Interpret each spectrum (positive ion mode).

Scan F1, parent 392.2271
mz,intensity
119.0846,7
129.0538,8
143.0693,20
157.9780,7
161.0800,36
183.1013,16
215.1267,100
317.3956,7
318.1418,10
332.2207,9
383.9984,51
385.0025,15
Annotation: Ion formula probably C18H34NO8+. (p = 0.74). tR 8.5 min.
Peak assignments: m/z 215.1267 C11H19O4+; m/z 183.1013 C10H15O3+; m/z 161.0800 C7H13O4+; m/z 143.0693 C7H11O3+; m/z 129.0538 C6H9O3+; m/z 119.0846 C9H11+

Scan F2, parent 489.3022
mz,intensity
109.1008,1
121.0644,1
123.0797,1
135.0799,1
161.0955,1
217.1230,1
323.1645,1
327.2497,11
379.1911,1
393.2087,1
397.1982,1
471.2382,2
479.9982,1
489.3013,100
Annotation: Precursor loses C6H10O5 to 327.2497. Small ions: 135.0799 C9H11O+, 123.0797 C8H11O+, 121.0644 C8H9O+, 109.1008 C8H13+. tR 8.7 min.

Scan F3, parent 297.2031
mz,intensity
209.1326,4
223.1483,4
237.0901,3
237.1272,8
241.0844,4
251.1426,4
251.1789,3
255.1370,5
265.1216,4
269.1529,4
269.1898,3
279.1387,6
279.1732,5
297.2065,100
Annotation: No confident match or formula. tR 8.8 min.

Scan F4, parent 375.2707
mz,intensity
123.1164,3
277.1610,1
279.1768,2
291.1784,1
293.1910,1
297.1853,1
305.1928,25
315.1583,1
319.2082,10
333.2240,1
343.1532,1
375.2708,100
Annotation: Precursor loses C4H8 to 319.2082. Small ions: 123.1164 C9H15+. Tentative formulas, best first: C24H39OS+ (79% of fragment height). tR 8.8 min.

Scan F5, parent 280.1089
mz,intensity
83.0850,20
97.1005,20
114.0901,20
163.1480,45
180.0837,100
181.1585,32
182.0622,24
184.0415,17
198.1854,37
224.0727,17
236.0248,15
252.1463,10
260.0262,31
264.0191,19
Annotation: Small ions: 163.1480 C12H19+, 97.1005 C7H13+, 83.0850 C6H11+. tR 9.0 min.

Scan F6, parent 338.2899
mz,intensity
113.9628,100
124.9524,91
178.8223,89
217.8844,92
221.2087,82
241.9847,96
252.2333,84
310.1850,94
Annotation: Ion formula probably C17H40NO5+. This ion alone may not settle the call. tR 9.1 min.

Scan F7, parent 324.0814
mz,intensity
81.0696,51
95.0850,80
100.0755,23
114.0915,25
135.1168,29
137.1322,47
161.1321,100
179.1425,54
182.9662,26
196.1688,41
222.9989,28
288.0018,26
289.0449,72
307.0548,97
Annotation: Precursor loses NH3 to 307.0548, H2O + NH3 to 289.0449. Tentative formulas, best first: C16H19ClNO2S+ (72% of fragment height). If right, neutral C16H18ClNO2S, [M+H]+. Assuming C16H19ClNO2S+: assigned ions: 307.0548 C16H16ClO2S+, 289.0449 C16H14ClOS+, 182.9662 C8H4ClOS+, 161.1321 C12H17+, 137.1322 C10H17+, 135.1168 C10H15+, 114.0915 C6H12NO+, 100.0755 C5H10NO+, 95.0850 C7H11+, 81.0696 C6H9+. tR 9.1 min.

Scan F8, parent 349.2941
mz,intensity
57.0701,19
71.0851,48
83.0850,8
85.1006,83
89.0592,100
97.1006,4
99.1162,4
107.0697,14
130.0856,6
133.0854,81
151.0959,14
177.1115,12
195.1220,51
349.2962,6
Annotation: [M+H]+ of C19H40O5; a weak lead is 2-[2-[2-(2-undecoxyethoxy)ethoxy]ethoxy]ethanol, CCCCCCCCCCCOCCOCCOCCOCCO or something close to it. (p = 0.53). tR 9.5 min.
Structure candidates for C19H40O5 [M+H]+, most likely first: 2-[2-[2-(2-undecoxyethoxy)ethoxy]ethoxy]ethanol, CCCCCCCCCCCOCCOCCOCCOCCO, p=41%; not listed, p=59%
Peak assignments: m/z 349.2962 C19H41O5+ precursor; m/z 195.1220 C8H19O5+; m/z 151.0959 C6H15O4+; m/z 107.0697 C4H11O3+; m/z 99.1162 C7H15+; m/z 97.1006 C7H13+; m/z 85.1006 C6H13+; m/z 83.0850 C6H11+; m/z 71.0851 C5H11+; m/z 57.0701 C4H9+

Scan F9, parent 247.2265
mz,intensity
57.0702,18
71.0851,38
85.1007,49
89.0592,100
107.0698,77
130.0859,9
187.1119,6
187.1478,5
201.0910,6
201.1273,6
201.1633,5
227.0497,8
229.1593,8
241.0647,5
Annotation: [M+H]+ of C14H30O3; a weak lead is 2-(2-decoxyethoxy)ethanol, CCCCCCCCCCOCCOCCO or something close to it. Likely class: Organooxygen compounds. (p = 0.66). tR 9.5 min.
Structure candidates for C14H30O3 [M+H]+, most likely first: 2-(2-decoxyethoxy)ethanol, CCCCCCCCCCOCCOCCO, p=66%; not listed, p=34%
Peak assignments: m/z 107.0698 C4H11O3+; m/z 85.1007 C6H13+; m/z 71.0851 C5H11+; m/z 57.0702 C4H9+

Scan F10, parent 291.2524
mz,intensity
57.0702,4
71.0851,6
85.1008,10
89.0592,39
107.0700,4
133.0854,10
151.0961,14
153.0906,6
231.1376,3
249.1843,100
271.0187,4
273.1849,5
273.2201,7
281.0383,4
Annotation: Ion C16H35O4+, likely [M+H]+ of C16H34O4; structure open. tR 9.6 min.

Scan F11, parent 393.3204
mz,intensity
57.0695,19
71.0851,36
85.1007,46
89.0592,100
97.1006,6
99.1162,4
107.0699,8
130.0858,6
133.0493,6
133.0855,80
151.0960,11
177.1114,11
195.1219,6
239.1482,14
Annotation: Likely 2-[2-[2-[2-(2-undecoxyethoxy)ethoxy]ethoxy]ethoxy]ethanol, CCCCCCCCCCCOCCOCCOCCOCCOCCO or a close isomer (C21H44O6, [M+H]+). Likely class: Organooxygen compounds. (p = 0.70). tR 9.6 min.
Structure candidates for C21H44O6 [M+H]+, most likely first: 2-[2-[2-[2-(2-undecoxyethoxy)ethoxy]ethoxy]ethoxy]ethanol, CCCCCCCCCCCOCCOCCOCCOCCOCCO, p=70%; not listed, p=30%
Peak assignments: m/z 239.1482 C10H23O6+; m/z 195.1219 C8H19O5+; m/z 151.0960 C6H15O4+; m/z 133.0493 C5H9O4+; m/z 107.0699 C4H11O3+; m/z 99.1162 C7H15+; m/z 97.1006 C7H13+; m/z 85.1007 C6H13+; m/z 71.0851 C5H11+; m/z 57.0695 C4H9+

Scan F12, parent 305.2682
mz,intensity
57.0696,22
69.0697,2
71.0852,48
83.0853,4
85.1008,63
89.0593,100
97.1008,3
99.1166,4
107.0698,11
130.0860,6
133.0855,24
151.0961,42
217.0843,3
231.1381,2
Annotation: Likely 2-[2-(2-undecoxyethoxy)ethoxy]ethanol, CCCCCCCCCCCOCCOCCOCCO or a close isomer (C17H36O4, [M+H]+). Likely class: Organooxygen compounds. (p = 0.70). tR 9.6 min.
Structure candidates for C17H36O4 [M+H]+, most likely first: 2-[2-(2-undecoxyethoxy)ethoxy]ethanol, CCCCCCCCCCCOCCOCCOCCO, p=70%; 2-[2-[2-(2-methyldecoxy)ethoxy]ethoxy]ethanol, CCCCCCCCC(C)COCCOCCOCCO, p=4%; not listed, p=26%
Peak assignments: m/z 151.0961 C6H15O4+; m/z 107.0698 C4H11O3+; m/z 99.1166 C7H15+; m/z 85.1008 C6H13+; m/z 71.0852 C5H11+; m/z 57.0696 C4H9+

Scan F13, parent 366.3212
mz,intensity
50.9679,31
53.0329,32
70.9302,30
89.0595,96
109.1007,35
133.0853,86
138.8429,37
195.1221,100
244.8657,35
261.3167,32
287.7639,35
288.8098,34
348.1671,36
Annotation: Ion C19H44NO5+, likely [M+NH4]+ of C19H40O5; structure open. This scan alone may not settle the call. (p = 0.91). tR 9.7 min.
Structure candidates for C19H40O5 [M+NH4]+, most likely first: 2-[2-[2-(2-undecoxyethoxy)ethoxy]ethoxy]ethanol, CCCCCCCCCCCOCCOCCOCCOCCO, p=44%; not listed, p=56%
Peak assignments: m/z 195.1221 C8H19O5+; m/z 109.1007 C8H13+

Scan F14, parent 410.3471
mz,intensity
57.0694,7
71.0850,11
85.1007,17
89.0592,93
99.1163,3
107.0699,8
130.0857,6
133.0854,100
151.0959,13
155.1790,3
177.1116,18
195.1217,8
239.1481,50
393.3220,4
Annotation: [M+NH4]+ of C21H44O6; a weak lead is 2-[2-[2-[2-(2-undecoxyethoxy)ethoxy]ethoxy]ethoxy]ethanol, CCCCCCCCCCCOCCOCCOCCOCCOCCO or something close to it. Likely class: Organooxygen compounds. (p = 0.65). tR 9.9 min.
Structure candidates for C21H44O6 [M+NH4]+, most likely first: 2-[2-[2-[2-(2-undecoxyethoxy)ethoxy]ethoxy]ethoxy]ethanol, CCCCCCCCCCCOCCOCCOCCOCCOCCO, p=65%; CC(C)CCCCCCCCOCCOCCOCCOCCOCCO, p=5%; not listed, p=30%
Peak assignments: m/z 239.1481 C10H23O6+; m/z 195.1217 C8H19O5+; m/z 151.0959 C6H15O4+; m/z 107.0699 C4H11O3+; m/z 85.1007 C6H13+; m/z 71.0850 C5H11+; m/z 57.0694 C4H9+

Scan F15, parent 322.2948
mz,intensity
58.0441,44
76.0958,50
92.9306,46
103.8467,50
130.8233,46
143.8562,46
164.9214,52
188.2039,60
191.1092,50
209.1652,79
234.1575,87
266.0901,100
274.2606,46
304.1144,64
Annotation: Ion formula C17H40NO4+; adduct and structure open. This scan alone may not settle the call. tR 10.0 min.

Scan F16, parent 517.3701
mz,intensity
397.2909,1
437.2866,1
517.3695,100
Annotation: [M+Na]+ of C26H54O8; a weak lead is Dodecylheptaglycol, CCCCCCCCCCCCOCCOCCOCCOCCOCCOCCOCCO or something close to it. This ion alone may not settle the call. (p = 0.50). tR 10.2 min.
Peak assignments: m/z 517.3695 C26H54NaO8+ precursor; m/z 397.2909 C21H42NaO5+

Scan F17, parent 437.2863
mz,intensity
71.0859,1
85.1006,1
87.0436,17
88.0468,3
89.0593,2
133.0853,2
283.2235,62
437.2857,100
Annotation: Ion formula probably C23H42NaO6+. (p = 0.61). tR 10.6 min.
Peak assignments: m/z 437.2857 C23H42NaO6+ precursor; m/z 283.2235 C15H32NaO3+; m/z 87.0436 C4H7O2+

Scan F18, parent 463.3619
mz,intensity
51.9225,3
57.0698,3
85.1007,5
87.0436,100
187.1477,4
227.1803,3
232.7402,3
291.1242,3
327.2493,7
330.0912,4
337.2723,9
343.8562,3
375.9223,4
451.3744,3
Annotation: Ion formula probably C25H51O7+. (p = 0.65). tR 10.7 min.
Peak assignments: m/z 87.0436 C4H7O2+; m/z 85.1007 C6H13+

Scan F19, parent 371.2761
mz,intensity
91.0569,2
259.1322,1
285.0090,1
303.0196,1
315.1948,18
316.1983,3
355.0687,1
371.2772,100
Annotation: Ion formula C19H40NaO5+; adduct and structure open. This ion alone may not settle the call. tR 10.8 min.

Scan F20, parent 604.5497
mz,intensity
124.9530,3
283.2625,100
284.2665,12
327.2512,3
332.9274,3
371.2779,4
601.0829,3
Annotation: Tentative formulas, best first: C35H74NO6+ (52% of fragment height). tR 10.9 min.

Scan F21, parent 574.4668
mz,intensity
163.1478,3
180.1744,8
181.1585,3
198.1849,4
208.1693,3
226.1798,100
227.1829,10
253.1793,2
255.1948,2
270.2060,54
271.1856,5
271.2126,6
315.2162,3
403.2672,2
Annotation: Ion formula probably C32H64NO7+. (p = 0.51). tR 10.9 min.
Peak assignments: m/z 270.2060 C15H28NO3+; m/z 226.1798 C13H24NO2+; m/z 198.1849 C12H24NO+; m/z 180.1744 C12H22N+

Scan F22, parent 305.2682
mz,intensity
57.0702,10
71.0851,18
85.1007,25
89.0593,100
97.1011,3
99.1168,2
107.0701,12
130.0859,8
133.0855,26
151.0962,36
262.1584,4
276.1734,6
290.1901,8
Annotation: [M+H]+ of C17H36O4; a weak lead is 2-[2-(2-undecoxyethoxy)ethoxy]ethanol, CCCCCCCCCCCOCCOCCOCCO or something close to it. Likely class: Organooxygen compounds. (p = 0.69). tR 11.0 min.
Structure candidates for C17H36O4 [M+H]+, most likely first: 2-[2-(2-undecoxyethoxy)ethoxy]ethanol, CCCCCCCCCCCOCCOCCOCCO, p=69%; 2-[2-[2-(2-methyldecoxy)ethoxy]ethoxy]ethanol, CCCCCCCCC(C)COCCOCCOCCO, p=4%; not listed, p=27%
Peak assignments: m/z 151.0962 C6H15O4+; m/z 107.0701 C4H11O3+; m/z 85.1007 C6H13+; m/z 71.0851 C5H11+; m/z 57.0702 C4H9+

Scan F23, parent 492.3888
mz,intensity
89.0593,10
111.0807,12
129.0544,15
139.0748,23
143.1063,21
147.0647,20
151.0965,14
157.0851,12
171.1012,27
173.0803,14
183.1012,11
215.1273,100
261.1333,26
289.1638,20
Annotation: Tentative formulas, best first: C26H54NO7+ (84% of fragment height). If right, neutral C26H50O7, [M+NH4]+. Assuming C26H54NO7+: fragments: 261.1333 C12H21O6+, 215.1273 C11H19O4+, 183.1012 C10H15O3+, 173.0803 C8H13O4+, 171.1012 C9H15O3+, 157.0851 C8H13O3+, 151.0965 C6H15O4+, 147.0647 C6H11O4+, 143.1063 C8H15O2+, 139.0748 C8H11O2+, 129.0544 C6H9O3+, 111.0807 C7H11O+. tR 11.0 min.

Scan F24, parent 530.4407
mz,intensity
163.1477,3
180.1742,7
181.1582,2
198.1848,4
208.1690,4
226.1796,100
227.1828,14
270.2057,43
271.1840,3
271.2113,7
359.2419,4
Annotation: Ion C30H60NO6+, likely [M+H]+ of C30H59NO6; structure open. (p = 0.80). tR 11.0 min.
Peak assignments: m/z 359.2419 C19H35O6+; m/z 270.2057 C15H28NO3+; m/z 226.1796 C13H24NO2+; m/z 208.1690 C13H22NO+; m/z 198.1848 C12H24NO+; m/z 180.1742 C12H22N+

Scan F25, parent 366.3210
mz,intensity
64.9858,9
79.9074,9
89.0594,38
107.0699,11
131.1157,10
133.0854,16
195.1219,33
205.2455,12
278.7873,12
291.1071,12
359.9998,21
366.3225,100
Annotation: Ion formula probably C19H44NO5+. (p = 0.63). tR 11.0 min.
Structure candidates for C19H40O5 [M+NH4]+, most likely first: 2-[2-[2-(2-undecoxyethoxy)ethoxy]ethoxy]ethanol, CCCCCCCCCCCOCCOCCOCCOCCO, p=20%; not listed, p=80%
Peak assignments: m/z 366.3225 C19H44NO5+ precursor; m/z 195.1219 C8H19O5+; m/z 107.0699 C4H11O3+; m/z 64.9858 HO4+

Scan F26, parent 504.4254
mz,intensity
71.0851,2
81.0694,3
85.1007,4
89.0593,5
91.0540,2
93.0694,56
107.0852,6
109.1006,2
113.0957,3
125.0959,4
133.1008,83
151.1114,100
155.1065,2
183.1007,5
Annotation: Ion formula probably C28H58NO6+. This ion alone may not settle the call. (p = 0.70). tR 11.1 min.
Peak assignments: m/z 183.1007 C10H15O3+; m/z 151.1114 C10H15O+; m/z 133.1008 C10H13+; m/z 125.0959 C8H13O+; m/z 107.0852 C8H11+; m/z 93.0694 C7H9+

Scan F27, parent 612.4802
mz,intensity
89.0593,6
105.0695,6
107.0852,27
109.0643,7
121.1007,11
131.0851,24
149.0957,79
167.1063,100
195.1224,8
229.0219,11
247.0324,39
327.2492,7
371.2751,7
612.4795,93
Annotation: Small ions: 149.0957 C10H13O+, 131.0851 C10H11+, 121.1007 C9H13+, 109.0643 C7H9O+, 107.0852 C8H11+, 105.0695 C8H9+, 89.0593 C4H9O2+. tR 11.2 min.

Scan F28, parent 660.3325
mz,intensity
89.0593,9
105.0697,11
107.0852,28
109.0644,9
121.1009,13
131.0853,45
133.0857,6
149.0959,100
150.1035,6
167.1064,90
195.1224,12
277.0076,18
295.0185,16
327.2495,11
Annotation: Small ions: 167.1064 C10H15O2+, 149.0959 C10H13O+, 133.0857 C6H13O3+, 131.0853 C10H11+, 121.1009 C9H13+, 109.0644 C7H9O+, 107.0852 C8H11+, 105.0697 C8H9+, 89.0593 C4H9O2+. tR 11.3 min.

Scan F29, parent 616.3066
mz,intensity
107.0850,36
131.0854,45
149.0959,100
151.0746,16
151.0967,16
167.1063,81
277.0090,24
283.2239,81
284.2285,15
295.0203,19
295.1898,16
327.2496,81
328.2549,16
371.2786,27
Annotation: Small ions: 167.1063 C10H15O2+, 149.0959 C10H13O+, 131.0854 C10H11+, 107.0850 C8H11+. tR 11.3 min.

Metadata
Source given for the study: environmental samples
Instrument: Q Exactive
Material: deep seawater dissolved organic matter
Setting: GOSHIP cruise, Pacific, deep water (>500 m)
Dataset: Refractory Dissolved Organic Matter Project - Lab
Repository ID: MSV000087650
